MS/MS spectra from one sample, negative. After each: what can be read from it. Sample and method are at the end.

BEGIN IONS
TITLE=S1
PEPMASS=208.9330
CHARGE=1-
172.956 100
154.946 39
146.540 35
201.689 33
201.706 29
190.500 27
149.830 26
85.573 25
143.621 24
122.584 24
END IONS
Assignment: C7H4Cl3O-; most likely C7H5Cl3O as [M-H]-. No structure assigned. Much of the strong signal is not assigned to this ion. It comes off at 1 s. CE 30.

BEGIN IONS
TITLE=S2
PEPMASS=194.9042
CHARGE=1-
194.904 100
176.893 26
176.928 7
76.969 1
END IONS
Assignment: Likely inorganic or metal-containing ion. A better scan would help confirm this. It comes off at 2 s. CE 30.

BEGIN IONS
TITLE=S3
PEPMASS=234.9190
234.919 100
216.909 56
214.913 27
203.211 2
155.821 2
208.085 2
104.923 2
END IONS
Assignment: Precursor loses H2O to 216.909, HF to 214.913. It comes off at 5 s. CE 30.

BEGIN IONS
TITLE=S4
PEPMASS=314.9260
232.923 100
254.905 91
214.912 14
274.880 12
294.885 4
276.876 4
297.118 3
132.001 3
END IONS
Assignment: Likely inorganic or metal-containing ion. It comes off at 9 s. CE 30.

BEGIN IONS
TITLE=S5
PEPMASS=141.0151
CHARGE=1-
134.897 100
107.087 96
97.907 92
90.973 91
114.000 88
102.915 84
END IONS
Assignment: Likely inorganic or metal-containing ion. It comes off at 9 s. CE 30.

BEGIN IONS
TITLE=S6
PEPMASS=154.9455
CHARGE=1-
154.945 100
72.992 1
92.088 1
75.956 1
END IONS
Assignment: Tentative composition C7HCl2-. Possibly formed in the source. It comes off at 11 s. CE 30.

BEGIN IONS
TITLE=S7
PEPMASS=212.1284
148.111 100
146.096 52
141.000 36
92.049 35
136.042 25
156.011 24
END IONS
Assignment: Precursor loses CH2O2 + H2O to 148.111. The spectrum may be mixed. It comes off at 13 s. CE 30.

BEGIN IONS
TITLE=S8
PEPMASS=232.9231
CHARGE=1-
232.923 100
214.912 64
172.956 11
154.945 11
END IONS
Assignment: Likely inorganic or metal-containing ion. It comes off at 13 s. CE 30.

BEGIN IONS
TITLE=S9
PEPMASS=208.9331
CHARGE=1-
172.956 100 C7H3Cl2O- loss of HCl
154.946 56
201.356 23
119.049 17
124.726 16
174.358 14
138.585 13
83.623 13
END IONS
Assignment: C7H4Cl3O-; most likely C7H5Cl3O as [M-H]-. No structure assigned. It comes off at 14 s. CE 30.

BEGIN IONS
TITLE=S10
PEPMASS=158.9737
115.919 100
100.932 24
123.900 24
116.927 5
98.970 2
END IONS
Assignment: Likely inorganic or metal-containing ion. It comes off at 15 s. CE 30.

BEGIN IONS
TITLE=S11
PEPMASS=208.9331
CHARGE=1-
172.956 100 C7H3Cl2O- loss of HCl
154.946 83
201.358 35
120.184 15
189.178 15
73.601 15
87.844 14
118.634 14
END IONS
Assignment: C7H4Cl3O-; most likely C7H5Cl3O as [M-H]-. No structure assigned. It comes off at 16 s. CE 30.

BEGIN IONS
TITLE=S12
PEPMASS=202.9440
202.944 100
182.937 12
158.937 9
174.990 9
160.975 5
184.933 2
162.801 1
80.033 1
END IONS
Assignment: Likely inorganic or metal-containing ion. It comes off at 17 s. CE 30.

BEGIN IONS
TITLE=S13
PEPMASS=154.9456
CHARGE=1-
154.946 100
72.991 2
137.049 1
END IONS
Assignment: Tentative composition C7HCl2-. Possibly formed in the source. It comes off at 18 s. CE 30.

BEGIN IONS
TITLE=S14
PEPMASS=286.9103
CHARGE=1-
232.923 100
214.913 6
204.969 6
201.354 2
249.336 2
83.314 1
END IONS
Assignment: Likely metal adduct ion. It comes off at 21 s. CE 30.

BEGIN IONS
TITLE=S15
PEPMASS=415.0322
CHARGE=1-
335.075 100 C16H15O8- loss of SO3
161.023 59 C9H5O3-
415.032 40 precursor
135.043 14 C8H7O2-
179.033 6 C9H7O4-
173.044 5 C7H9O5-
137.023 2
253.001 1
93.033 1
END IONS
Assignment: Tentative composition C16H15O11S-. It comes off at 22 s. CE 30.
Structure candidates for C16H16O11S [M-H]-, most likely first: O=C(C=Cc1ccc(O)c(O)c1)OC1CC(C(=O)O)=CC(O)C1OS(=O)(=O)O, p=27% | none of these, p=73%

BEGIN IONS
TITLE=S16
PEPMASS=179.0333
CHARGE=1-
135.043 100 C8H7O2- loss of CO2
179.033 31 precursor
158.937 8
151.002 6
169.013 4
107.012 1
134.036 1
END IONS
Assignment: C9H7O4-; most likely C9H8O4 as [M-H]-. No structure assigned. It comes off at 23 s. CE 30.
Structure candidates for C9H8O4 [M-H]-, most likely first: Caffeic acid, O=C(O)C=Cc1ccc(O)c(O)c1, p=18% | none of these, p=82%

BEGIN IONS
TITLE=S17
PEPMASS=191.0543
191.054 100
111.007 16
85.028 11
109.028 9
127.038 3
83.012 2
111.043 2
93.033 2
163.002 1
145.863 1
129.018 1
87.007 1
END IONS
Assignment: Tentative composition C7H11O6-. A better scan would help confirm this. It comes off at 23 s. CE 30.

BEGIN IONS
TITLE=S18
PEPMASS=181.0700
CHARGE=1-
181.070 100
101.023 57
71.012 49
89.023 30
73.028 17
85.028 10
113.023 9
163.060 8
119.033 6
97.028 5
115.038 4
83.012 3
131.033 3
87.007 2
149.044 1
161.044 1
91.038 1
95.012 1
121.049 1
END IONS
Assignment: Tentative composition C6H13O6-. Possibly formed in the source. Much of the strong signal is not assigned to this ion. It comes off at 23 s. CE 30.

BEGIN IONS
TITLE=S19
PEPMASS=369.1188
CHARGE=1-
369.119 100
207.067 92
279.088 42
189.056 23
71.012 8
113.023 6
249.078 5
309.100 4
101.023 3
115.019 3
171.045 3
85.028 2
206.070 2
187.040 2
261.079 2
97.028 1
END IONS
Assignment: Precursor loses C6H10O5 to 207.067, C6H12O6 to 189.056. Tentative formulas, best first: C18H17N4O5-, score 0.25. It comes off at 24 s. CE 30.

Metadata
Source: Homo sapiens
Instrument: Thermo Q Exactive Plus Orbitrap
Run details: material: jejunum lumen supernatant; time: time point 4; method: CSH, negative mode; factor: Time point 4
Title: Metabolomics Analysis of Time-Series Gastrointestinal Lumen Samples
